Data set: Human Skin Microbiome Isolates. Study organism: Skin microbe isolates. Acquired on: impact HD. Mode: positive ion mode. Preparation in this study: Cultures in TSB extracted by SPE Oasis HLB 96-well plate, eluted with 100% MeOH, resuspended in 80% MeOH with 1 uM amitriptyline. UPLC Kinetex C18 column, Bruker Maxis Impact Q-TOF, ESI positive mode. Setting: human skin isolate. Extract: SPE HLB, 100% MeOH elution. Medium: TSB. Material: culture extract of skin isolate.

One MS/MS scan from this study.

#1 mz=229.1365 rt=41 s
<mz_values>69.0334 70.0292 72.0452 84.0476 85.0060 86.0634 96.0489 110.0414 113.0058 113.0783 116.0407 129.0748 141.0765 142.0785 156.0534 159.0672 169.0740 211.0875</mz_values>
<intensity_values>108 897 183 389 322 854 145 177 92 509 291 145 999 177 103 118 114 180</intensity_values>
By mass alone: 70.0292 C3H4NO+, 69.0334 C4H5O+. No formula scored well. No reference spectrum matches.
